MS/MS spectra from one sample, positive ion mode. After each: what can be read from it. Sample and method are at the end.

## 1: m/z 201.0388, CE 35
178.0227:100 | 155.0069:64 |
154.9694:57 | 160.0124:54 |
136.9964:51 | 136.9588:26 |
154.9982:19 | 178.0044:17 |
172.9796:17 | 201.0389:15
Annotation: Neutral losses: C2H6O to 154.9982. It comes off at 15.2 min.

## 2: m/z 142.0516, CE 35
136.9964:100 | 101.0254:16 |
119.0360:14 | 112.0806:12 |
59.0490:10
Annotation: Fragments with one fitting formula: 59.0490 C3H7O+. It comes off at 15.3 min.

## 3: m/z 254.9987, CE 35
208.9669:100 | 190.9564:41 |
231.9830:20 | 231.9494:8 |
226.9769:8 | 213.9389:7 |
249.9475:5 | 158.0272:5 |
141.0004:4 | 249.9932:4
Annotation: Likely inorganic or metal-containing ion. It comes off at 15.4 min.

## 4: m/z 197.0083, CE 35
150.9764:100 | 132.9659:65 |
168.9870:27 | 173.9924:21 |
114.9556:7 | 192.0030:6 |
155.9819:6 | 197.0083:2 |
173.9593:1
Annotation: Likely inorganic or metal-containing ion. It comes off at 15.5 min.

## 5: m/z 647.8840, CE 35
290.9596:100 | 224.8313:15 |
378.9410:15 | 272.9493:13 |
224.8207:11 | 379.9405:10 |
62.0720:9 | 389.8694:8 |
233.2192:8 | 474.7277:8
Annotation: Likely inorganic or metal-containing ion. It comes off at 15.6 min.

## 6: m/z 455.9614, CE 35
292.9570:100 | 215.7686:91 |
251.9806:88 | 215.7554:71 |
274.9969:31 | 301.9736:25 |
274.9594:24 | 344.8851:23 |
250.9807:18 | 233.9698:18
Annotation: Likely inorganic or metal-containing ion. It comes off at 15.6 min.

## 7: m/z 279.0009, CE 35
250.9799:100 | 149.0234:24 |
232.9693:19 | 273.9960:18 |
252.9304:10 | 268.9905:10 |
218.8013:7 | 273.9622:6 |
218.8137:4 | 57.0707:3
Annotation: Likely inorganic or metal-containing ion. It comes off at 15.7 min.

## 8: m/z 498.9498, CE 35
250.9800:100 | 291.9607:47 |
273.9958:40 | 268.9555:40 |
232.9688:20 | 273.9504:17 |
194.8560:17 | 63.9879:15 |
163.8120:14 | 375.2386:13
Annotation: Likely inorganic or metal-containing ion. It comes off at 15.7 min.

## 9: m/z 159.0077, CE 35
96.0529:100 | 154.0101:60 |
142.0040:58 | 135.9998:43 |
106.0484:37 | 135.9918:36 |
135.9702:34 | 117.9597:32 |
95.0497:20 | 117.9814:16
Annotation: Unassigned. The spectrum may be mixed. It comes off at 15.8 min.

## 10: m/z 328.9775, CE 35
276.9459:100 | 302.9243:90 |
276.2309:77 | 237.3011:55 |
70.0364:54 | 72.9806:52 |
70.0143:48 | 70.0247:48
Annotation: Likely inorganic or metal-containing ion. This scan alone may not settle the call. It comes off at 16.0 min.

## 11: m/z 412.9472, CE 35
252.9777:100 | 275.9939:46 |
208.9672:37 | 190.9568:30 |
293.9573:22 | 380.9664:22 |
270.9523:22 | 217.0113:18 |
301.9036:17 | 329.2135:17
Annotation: Likely inorganic or metal-containing ion. It comes off at 16.1 min.

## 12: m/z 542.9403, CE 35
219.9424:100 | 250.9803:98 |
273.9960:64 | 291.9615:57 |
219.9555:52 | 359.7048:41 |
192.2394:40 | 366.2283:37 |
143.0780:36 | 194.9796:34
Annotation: Likely inorganic or metal-containing ion. It comes off at 16.1 min.

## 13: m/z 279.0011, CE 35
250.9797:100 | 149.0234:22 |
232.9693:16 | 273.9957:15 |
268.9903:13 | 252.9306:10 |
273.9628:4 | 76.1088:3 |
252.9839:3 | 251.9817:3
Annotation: Likely inorganic or metal-containing ion. It comes off at 16.2 min.

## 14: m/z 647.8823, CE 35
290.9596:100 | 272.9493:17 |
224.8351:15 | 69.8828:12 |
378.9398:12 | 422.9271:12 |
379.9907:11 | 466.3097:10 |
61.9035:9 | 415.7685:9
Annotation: Likely inorganic or metal-containing ion. It comes off at 16.3 min.

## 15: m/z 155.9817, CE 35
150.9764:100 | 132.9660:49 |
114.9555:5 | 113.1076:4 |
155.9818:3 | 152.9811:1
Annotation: Likely inorganic or metal-containing ion. It comes off at 16.3 min.

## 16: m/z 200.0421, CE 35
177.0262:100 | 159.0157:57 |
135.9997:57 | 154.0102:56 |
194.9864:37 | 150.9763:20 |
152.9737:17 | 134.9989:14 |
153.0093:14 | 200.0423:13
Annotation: Unassigned. It comes off at 16.3 min.

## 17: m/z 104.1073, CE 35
104.1074:100 (precursor) | 60.0816:15 (C3H10N+ protonated trimethylamine) |
58.0659:3 (C3H8N+ dimethyliminium) | 86.0606:2
Annotation: [M]+ of C5H14NO, probably Choline, C[N+](C)(C)CCO. Likely class: Organonitrogen compounds. This scan alone may not settle the call. It comes off at 16.3 min.
Possible structures for C5H14NO [M]+ (probability): 0.73 Choline, C[N+](C)(C)CCO; 0.27 none of these

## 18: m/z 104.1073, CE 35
104.1074:100 (precursor) | 60.0816:14 (C3H10N+ (loss of C2H4O)) |
58.0659:1 (C3H8N+ (loss of C2H6O))
Annotation: [M]+ of C5H14NO; probably Choline, C[N+](C)(C)CCO or a near isomer. Likely class: Organonitrogen compounds. It comes off at 16.5 min.
Possible structures for C5H14NO [M]+ (probability): 0.39 Choline, C[N+](C)(C)CCO; 0.61 none of these

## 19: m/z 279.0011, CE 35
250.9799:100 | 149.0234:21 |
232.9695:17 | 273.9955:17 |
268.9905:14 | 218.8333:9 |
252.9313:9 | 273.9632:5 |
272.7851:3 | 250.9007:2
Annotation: Likely inorganic or metal-containing ion. It comes off at 16.5 min.

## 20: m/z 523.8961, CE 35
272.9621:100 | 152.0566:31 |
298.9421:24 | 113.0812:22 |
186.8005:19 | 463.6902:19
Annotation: Likely inorganic or metal-containing ion. It comes off at 16.6 min.

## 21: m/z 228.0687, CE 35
141.0005:100 (C6H5O2S+ (loss of C4H9NO)) | 170.0272:67 (C7H8NO2S+ (loss of C3H6O)) |
95.0497:31 (C6H7O+) | 95.0860:29 (C7H11+) |
71.0499:20 (C4H7O+) | 175.1480:17 |
109.1015:16 (C8H13+) | 81.0705:15 (C6H9+) |
83.0861:11 (C6H11+) | 67.0551:11 (C5H7+)
Annotation: Ion C10H14NO3S+, likely [M+H]+ of C10H13NO3S; structure open. Likely class: Benzene and substituted derivatives. It comes off at 16.7 min.
Possible structures for C10H13NO3S [M+H]+ (probability): 0.16 N-(3-oxobutyl)benzenesulfonamide, CC(=O)CCNS(=O)(=O)c1ccccc1; 0.84 none of these

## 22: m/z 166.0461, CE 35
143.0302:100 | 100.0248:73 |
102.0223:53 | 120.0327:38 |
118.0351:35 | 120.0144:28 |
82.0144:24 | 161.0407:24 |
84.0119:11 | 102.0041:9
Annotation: Reads as magnesium adduct ion (MgC5H8N3O2+). The spectrum may be mixed. It comes off at 16.7 min.

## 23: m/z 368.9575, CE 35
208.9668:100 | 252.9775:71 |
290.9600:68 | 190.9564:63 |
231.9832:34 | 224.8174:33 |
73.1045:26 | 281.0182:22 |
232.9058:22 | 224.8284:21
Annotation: Likely inorganic or metal-containing ion. It comes off at 16.8 min.

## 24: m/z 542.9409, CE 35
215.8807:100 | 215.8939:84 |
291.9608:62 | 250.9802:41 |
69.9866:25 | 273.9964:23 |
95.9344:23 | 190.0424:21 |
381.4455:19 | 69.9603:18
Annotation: Likely inorganic or metal-containing ion. It comes off at 16.8 min.

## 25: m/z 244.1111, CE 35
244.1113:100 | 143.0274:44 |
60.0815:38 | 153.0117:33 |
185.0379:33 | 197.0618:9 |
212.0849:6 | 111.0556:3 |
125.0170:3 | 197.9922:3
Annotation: Neutral losses: CH4O to 212.0849, C3H9N to 185.0379. Fragments with one fitting formula: 111.0556 C5H7N2O+. It comes off at 16.9 min.

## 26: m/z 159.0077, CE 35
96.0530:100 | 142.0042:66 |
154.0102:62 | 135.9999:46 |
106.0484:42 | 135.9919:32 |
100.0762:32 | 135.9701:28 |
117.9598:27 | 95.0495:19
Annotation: No confident match or formula. The spectrum may be mixed. It comes off at 17.0 min.

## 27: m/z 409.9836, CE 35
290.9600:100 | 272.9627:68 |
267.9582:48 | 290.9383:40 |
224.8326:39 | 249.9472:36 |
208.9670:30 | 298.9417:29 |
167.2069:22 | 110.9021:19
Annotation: Likely inorganic or metal-containing ion. It comes off at 17.0 min.

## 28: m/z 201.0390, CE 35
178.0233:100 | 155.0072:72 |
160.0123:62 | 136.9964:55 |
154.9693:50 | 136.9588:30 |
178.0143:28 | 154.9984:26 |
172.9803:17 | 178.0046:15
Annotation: Neutral losses: C2H6O to 154.9984. It comes off at 17.1 min.

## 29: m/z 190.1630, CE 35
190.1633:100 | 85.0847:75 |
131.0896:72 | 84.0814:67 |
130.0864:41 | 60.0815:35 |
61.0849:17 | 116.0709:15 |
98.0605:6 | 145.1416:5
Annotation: Ion formula C9H21N2O2+; adduct and structure open. The selected precursor is its M+1 isotope peak. It comes off at 17.2 min.

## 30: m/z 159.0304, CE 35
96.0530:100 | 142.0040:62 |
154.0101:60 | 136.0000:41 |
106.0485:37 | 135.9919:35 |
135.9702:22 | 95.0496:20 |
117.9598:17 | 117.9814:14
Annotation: Ion formula C6H8NO2S+; adduct and structure open. The selected precursor is its M+1 isotope peak. The spectrum may be mixed. It comes off at 17.2 min.

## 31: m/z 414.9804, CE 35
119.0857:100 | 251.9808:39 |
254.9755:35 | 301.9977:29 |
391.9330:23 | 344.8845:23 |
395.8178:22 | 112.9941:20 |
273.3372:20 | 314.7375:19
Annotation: Fragments with one fitting formula: 119.0857 C9H11+. It comes off at 17.4 min.

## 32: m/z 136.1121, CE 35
136.1121:100 (precursor) | 121.0889:2 (C8H11N+•) |
119.0352:1
Annotation: Ion formula C9H14N+; adduct and structure open. This scan alone may not settle the call. It comes off at 17.5 min.

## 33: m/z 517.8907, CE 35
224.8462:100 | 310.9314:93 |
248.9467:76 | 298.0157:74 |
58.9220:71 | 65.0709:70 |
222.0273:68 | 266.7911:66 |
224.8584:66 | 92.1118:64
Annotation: Likely inorganic or metal-containing ion. It comes off at 17.5 min.

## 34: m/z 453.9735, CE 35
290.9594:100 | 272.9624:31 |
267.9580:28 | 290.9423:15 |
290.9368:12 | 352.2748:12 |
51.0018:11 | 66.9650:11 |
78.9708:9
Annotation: Likely inorganic or metal-containing ion. It comes off at 17.6 min.

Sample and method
Mass spectrometer: Q Exactive
Preparation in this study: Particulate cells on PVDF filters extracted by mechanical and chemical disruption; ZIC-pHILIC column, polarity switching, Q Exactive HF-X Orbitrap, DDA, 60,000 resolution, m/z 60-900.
This injection: material: standard mix of compounds in water; run type: standard; method: HILIC positive mode DDA; chromatography: HILIC; SeQuant ZIC- pHILIC (150 x 2.1mm,5um); sample source: Standards
Dataset: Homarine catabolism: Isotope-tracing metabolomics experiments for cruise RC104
